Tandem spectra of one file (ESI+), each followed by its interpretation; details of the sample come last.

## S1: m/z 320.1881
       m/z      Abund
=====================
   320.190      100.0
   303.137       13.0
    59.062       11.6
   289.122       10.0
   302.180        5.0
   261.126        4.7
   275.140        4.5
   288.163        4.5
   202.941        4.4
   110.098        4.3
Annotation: Neutral losses: H2O to 302.180, CH4O to 288.163. Fragments with one fitting formula: 110.098 C7H12N+. Formula: undetermined. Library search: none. tR 4.2 min.

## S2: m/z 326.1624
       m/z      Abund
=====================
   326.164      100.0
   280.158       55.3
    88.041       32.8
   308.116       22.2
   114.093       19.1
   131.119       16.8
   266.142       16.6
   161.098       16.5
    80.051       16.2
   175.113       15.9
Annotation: Ion C16H24NO6+, likely [M+H]+ of C16H23NO6; structure open. tR 4.3 min.
Peak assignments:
326.164 precursor
280.158 C15H22NO4+ (CH2O2 lost)
266.142 C14H20NO4+ (C2H4O2 lost)
175.113 C12H15O+
161.098 C11H13O+
114.093 C6H12NO+
88.041 C3H6NO2+
80.051 C5H6N+

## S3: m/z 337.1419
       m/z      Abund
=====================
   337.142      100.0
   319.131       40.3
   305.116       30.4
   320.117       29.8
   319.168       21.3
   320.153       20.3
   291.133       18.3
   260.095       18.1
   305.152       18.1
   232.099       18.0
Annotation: The ion is C16H21N2O6+. tR 4.3 min.
Peak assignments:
337.142 precursor
320.117 C16H18NO6+ (NH3 lost)
305.116 C15H17N2O5+ (CH4O lost)
260.095 C14H14NO4+ (C2H7NO2 lost)
232.099 C13H14NO3+

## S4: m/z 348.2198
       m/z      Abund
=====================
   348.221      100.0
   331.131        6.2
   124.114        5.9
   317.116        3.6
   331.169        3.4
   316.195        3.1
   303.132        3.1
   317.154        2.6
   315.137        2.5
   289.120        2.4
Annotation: The ion is C20H30NO4+. tR 4.3 min.

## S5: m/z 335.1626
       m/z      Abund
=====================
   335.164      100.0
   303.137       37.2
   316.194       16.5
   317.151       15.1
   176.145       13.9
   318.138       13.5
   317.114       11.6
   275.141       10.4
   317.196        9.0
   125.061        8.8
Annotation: Tentative composition C17H23N2O5+. This scan alone may not settle the call. tR 4.3 min.
Peak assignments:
335.164 precursor
318.138 C17H20NO5+ (NH3 lost)
303.137 C16H19N2O4+ (CH4O lost)
275.141 C15H19N2O3+ (C2H4O2 lost)
176.145 C12H18N+
125.061 C7H9O2+

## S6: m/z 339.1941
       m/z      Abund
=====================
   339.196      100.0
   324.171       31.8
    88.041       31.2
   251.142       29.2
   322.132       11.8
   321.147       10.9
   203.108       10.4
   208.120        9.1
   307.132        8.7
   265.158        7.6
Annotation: Ranked ion formulas (unconfirmed): C17H27N2O5+ (score 0.77, explains 73%). Top candidate: [M+H]+ of C17H26N2O5. Assuming C17H27N2O5+: peaks explained: 265.158 C14H21N2O3+, 251.142 C13H19N2O3+, 208.120 C8H18NO5+, 203.108 C13H15O2+, 88.041 C3H6NO2+. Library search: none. tR 4.3 min.

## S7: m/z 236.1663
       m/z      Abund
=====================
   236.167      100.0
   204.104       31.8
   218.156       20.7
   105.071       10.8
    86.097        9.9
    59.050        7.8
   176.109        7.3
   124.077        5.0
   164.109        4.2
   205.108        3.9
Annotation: The ion is C14H22NO2+. tR 4.4 min.
Peak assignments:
236.167 precursor
218.156 C14H20NO+ (H2O lost)
176.109 C11H14NO+ (C3H8O lost)
164.109 C10H14NO+ (C4H8O lost)
124.077 C7H10NO+
105.071 C8H9+
86.097 C5H12N+
59.050 C3H7O+

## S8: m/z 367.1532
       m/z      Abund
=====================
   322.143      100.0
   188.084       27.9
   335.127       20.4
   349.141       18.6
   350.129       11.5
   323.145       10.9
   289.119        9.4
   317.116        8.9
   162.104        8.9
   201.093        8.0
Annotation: Neutral losses: NH3 to 350.129, CH4O to 335.127. Fragments with one fitting formula: 162.104 C9H12N3+. Formula: undetermined. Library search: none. tR 4.4 min.

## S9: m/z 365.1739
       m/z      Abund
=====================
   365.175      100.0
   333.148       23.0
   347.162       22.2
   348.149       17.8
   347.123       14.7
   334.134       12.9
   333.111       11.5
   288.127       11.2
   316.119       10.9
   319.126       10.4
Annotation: Tentative composition C18H25N2O6+. tR 4.4 min.
Peak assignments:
365.175 precursor
348.149 C18H22NO6+ (NH3 lost)
347.162 C18H23N2O5+ (H2O lost)
334.134 C17H20NO6+ (CH5N lost)
333.148 C17H21N2O5+ (CH4O lost)
288.127 C16H18NO4+ (C2H7NO2 lost)

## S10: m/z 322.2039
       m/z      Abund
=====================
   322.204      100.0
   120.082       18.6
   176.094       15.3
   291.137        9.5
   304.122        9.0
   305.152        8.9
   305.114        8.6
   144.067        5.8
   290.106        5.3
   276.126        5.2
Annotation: Tentative composition C18H28NO4+. tR 4.4 min.
Peak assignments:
322.204 precursor
176.094 C7H14NO4+
144.067 C6H10NO3+
120.082 C8H10N+

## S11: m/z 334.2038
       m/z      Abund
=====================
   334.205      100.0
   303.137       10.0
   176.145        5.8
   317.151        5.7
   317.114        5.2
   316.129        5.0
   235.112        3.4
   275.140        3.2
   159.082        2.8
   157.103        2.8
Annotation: Tentative composition C19H28NO4+. tR 4.5 min.
Peak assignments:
334.205 precursor
176.145 C12H18N+
159.082 C11H11O+
157.103 C12H13+

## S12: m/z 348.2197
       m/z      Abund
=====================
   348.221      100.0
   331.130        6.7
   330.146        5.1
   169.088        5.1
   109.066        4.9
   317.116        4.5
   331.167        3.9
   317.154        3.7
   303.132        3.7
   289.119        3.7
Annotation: The ion is C20H30NO4+. tR 4.5 min.
Peak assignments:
348.221 precursor
169.088 C9H13O3+
109.066 C7H9O+

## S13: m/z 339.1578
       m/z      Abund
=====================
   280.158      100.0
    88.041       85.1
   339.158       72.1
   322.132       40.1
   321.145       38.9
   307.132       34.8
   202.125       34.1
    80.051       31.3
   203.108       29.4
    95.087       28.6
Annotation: Neutral losses: NH3 to 322.132, CH4O to 307.132. Ranked ion formulas (unconfirmed): C16H23N2O6+ (score 0.89, explains 90%). Top candidate: [M+H]+ of C16H22N2O6. Assuming C16H23N2O6+: fragment formulas: 322.132 C16H20NO6+, 307.132 C15H19N2O5+, 280.158 C15H22NO4+, 203.108 C13H15O2+, 202.125 C13H16NO+, 95.087 C7H11+, 88.041 C3H6NO2+, 80.051 C5H6N+. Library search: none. tR 4.5 min.

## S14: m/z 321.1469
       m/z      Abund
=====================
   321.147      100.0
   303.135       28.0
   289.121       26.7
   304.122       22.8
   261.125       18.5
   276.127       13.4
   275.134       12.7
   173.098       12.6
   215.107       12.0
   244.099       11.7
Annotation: Tentative composition C16H21N2O5+. tR 4.5 min.
Peak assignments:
321.147 precursor
304.122 C16H18NO5+ (NH3 lost)
289.121 C15H17N2O4+ (CH4O lost)
276.127 C15H18NO4+ (CH3NO lost)
261.125 C14H17N2O3+ (C2H4O2 lost)
244.099 C14H14NO3+ (C2H7NO2 lost)
173.098 C12H13O+

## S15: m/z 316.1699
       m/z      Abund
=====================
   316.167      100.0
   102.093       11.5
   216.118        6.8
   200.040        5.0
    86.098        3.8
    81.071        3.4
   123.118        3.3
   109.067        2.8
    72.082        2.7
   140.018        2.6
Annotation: Fragments with one fitting formula: 123.118 C9H15+, 109.067 C7H9O+, 102.093 C5H12NO+, 86.098 C5H12N+, 81.071 C6H9+. Formula: undetermined. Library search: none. tR 4.6 min.

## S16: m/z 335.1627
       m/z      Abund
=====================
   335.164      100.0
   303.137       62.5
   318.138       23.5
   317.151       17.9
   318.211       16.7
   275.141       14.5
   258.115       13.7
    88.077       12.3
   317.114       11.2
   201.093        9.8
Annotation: Tentative composition C17H23N2O5+. Another ion of the same compound would help confirm this. tR 4.6 min.
Peak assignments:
335.164 precursor
318.138 C17H20NO5+ (NH3 lost)
303.137 C16H19N2O4+ (CH4O lost)
275.141 C15H19N2O3+ (C2H4O2 lost)
258.115 C15H16NO3+ (C2H7NO2 lost)
201.093 C13H13O2+
88.077 C4H10NO+

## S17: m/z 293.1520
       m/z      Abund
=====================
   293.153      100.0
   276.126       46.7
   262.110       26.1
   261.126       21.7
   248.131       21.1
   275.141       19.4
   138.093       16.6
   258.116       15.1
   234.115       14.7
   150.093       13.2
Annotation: Ion C15H21N2O4+, likely [M+H]+ of C15H20N2O4; structure open. tR 4.6 min.
Ranked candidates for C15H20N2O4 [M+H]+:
Epiderstatin, CC1CC(C)C(O)=NC1=CC(=O)CC1CC(=O)N=C(O)C1: 14%
Bripiodionen, CC(C)C1OC(=C2C(=O)C(CC(N)=O)N=C2O)C=CC1C: 10%
not listed: 76%
Peak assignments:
293.153 precursor
276.126 C15H18NO4+ (NH3 lost)
275.141 C15H19N2O3+ (H2O lost)
262.110 C14H16NO4+ (CH5N lost)
261.126 C14H17N2O3+ (CH4O lost)
258.116 C15H16NO3+ (H2O + NH3 lost)
248.131 C14H18NO3+ (CH3NO lost)
234.115 C13H16NO3+ (C2H5NO lost)
150.093 C9H12NO+
138.093 C8H12NO+

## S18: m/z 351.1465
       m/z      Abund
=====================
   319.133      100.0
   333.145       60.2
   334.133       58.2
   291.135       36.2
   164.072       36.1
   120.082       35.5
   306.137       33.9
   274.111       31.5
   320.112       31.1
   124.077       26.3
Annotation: Fragments with one fitting formula: 124.077 C7H10NO+, 120.082 C8H10N+. Formula: undetermined. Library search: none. tR 4.6 min.

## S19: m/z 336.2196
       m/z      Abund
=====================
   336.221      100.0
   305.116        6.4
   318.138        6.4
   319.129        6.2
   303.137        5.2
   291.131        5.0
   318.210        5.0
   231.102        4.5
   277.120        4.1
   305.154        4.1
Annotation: Tentative composition C19H30NO4+. tR 4.6 min.

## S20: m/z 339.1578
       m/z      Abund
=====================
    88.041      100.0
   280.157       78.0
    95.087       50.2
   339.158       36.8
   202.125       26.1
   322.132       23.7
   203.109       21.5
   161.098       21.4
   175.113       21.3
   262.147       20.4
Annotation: Tentative composition C16H23N2O6+. tR 4.7 min.
Peak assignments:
339.158 precursor
322.132 C16H20NO6+ (NH3 lost)
280.157 C15H22NO4+ (CHNO2 lost)
262.147 C15H20NO3+ (CH3NO3 lost)
203.109 C13H15O2+
202.125 C13H16NO+
175.113 C12H15O+
161.098 C11H13O+
95.087 C7H11+
88.041 C3H6NO2+

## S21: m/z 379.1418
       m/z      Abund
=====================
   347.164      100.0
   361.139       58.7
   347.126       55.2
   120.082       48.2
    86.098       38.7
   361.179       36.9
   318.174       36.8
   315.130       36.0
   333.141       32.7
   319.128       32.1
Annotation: Fragments with one fitting formula: 120.082 C8H10N+, 86.098 C5H12N+. Formula: undetermined. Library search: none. tR 4.7 min.

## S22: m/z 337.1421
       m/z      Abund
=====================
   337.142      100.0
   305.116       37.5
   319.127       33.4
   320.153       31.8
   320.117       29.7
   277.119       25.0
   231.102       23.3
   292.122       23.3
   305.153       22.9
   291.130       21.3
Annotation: Tentative composition C16H21N2O6+. The call may need more than this one scan. tR 4.8 min.
Peak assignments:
337.142 precursor
320.117 C16H18NO6+ (NH3 lost)
305.116 C15H17N2O5+ (CH4O lost)
292.122 C15H18NO5+ (CH3NO lost)

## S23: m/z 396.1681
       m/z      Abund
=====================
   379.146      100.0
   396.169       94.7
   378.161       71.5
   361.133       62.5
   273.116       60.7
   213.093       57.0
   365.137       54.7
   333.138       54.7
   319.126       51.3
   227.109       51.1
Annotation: Tentative composition C19H26NO8+. tR 4.8 min.
Peak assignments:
396.169 precursor
378.161 C19H24NO7+ (H2O lost)
361.133 C19H21O7+ (H2O + NH3 lost)
333.138 C18H21O6+ (CH5NO2 lost)
273.116 C16H17O4+
227.109 C15H15O2+
213.093 C14H13O2+

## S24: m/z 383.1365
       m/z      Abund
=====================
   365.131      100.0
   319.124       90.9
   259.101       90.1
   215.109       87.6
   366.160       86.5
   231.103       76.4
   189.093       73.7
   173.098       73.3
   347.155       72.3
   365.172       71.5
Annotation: Ion C18H23O9+, likely [M+H]+ of C18H22O9; structure open. tR 4.8 min.
Peak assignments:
259.101 C15H15O4+
231.103 C14H15O3+
215.109 C14H15O2+
189.093 C12H13O2+
173.098 C12H13O+

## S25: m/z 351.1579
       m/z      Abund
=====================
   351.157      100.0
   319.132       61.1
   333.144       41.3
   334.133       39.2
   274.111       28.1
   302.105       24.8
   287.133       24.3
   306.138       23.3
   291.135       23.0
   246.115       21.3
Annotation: Tentative composition C17H23N2O6+. tR 4.8 min.
Peak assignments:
351.157 precursor
334.133 C17H20NO6+ (NH3 lost)
319.132 C16H19N2O5+ (CH4O lost)
306.138 C16H20NO5+ (CH3NO lost)
302.105 C16H16NO5+ (CH7NO lost)
274.111 C15H16NO4+ (C2H7NO2 lost)
246.115 C14H16NO3+

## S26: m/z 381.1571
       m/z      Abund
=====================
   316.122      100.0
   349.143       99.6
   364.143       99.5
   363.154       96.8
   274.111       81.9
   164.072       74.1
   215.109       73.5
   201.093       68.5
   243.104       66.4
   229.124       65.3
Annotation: Ion C19H25O8+, likely [M+H]+ of C19H24O8; structure open. tR 4.9 min.
Peak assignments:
243.104 C15H15O3+
229.124 C15H17O2+
215.109 C14H15O2+
201.093 C13H13O2+

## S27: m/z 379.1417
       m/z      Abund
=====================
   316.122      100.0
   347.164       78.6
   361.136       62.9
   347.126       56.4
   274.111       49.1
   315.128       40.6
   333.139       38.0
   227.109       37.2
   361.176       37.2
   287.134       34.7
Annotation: Neutral losses: CH2O2 + H2O to 315.128. Formula: undetermined. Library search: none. tR 4.9 min.

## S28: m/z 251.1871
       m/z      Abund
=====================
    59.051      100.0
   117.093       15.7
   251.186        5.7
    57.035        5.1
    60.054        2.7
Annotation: Tentative composition C12H27O5+. The call may need more than this one scan. tR 4.9 min.
Ranked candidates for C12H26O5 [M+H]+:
Tetrapropylene glycol, CC(O)COC(C)COC(C)COC(C)CO: 19%
not listed: 81%
Peak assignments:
251.186 precursor
117.093 C6H13O2+
59.051 C3H7O+
57.035 C3H5O+

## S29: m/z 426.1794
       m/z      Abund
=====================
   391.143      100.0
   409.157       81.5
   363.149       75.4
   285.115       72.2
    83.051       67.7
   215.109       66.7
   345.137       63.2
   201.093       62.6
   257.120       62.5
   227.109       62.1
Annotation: Tentative composition C20H28NO9+. tR 4.9 min.
Peak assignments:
391.143 C20H23O8+ (H2O + NH3 lost)
363.149 C19H23O7+ (CH5NO2 lost)
345.137 C19H21O6+ (CH7NO3 lost)
285.115 C17H17O4+
257.120 C16H17O3+
227.109 C15H15O2+
215.109 C14H15O2+
201.093 C13H13O2+
83.051 C5H7O+

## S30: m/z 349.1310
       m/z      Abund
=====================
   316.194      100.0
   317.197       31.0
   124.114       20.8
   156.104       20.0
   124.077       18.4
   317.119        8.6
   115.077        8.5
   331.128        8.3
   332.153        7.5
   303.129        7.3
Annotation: Ion C18H21O7+, likely [M+H]+ of C18H20O7; structure open. tR 5.0 min.

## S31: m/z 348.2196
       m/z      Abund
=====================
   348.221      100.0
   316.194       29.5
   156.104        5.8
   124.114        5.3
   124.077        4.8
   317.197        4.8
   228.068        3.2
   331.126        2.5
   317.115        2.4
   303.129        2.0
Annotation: Ion C20H30NO4+, likely [M+H]+ of C20H29NO4; structure open. tR 5.0 min.
Peak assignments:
348.221 precursor
316.194 C19H26NO3+ (CH4O lost)
156.104 C8H14NO2+
124.114 C8H14N+
124.077 C7H10NO+

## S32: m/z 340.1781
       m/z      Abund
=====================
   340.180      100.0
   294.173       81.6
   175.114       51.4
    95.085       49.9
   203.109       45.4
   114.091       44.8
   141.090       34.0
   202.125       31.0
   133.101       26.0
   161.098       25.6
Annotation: Ion C17H26NO6+, likely [M+H]+ of C17H25NO6; structure open. tR 5.1 min.
Peak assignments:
340.180 precursor
294.173 C16H24NO4+ (CH2O2 lost)
203.109 C13H15O2+
202.125 C13H16NO+
175.114 C12H15O+
161.098 C11H13O+

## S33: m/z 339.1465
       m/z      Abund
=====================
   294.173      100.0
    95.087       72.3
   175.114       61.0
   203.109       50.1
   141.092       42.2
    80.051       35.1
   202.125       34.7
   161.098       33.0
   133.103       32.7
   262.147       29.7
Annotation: Tentative composition C17H23O7+. Another ion of the same compound would help confirm this. tR 5.1 min.
Peak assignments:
203.109 C13H15O2+
175.114 C12H15O+
161.098 C11H13O+
141.092 C8H13O2+
95.087 C7H11+

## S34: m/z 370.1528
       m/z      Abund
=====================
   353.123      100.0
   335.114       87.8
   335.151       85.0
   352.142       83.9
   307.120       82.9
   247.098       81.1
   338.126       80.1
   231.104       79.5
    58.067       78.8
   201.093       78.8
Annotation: The ion is C17H24NO8+. This scan alone may not settle the call. tR 5.1 min.
Peak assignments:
352.142 C17H22NO7+ (H2O lost)
338.126 C16H20NO7+ (CH4O lost)
307.120 C16H19O6+ (CH5NO2 lost)
247.098 C14H15O4+
231.104 C14H15O3+
201.093 C13H13O2+

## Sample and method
Listed for the study as a whole: Synechococcus, environmental samples
Instrument: Q Exactive
Run details: method: Pos mode, MS2; material: marine DOM
Dataset: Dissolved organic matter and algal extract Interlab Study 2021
Tags: Marine water, Phytoplankton
Accession: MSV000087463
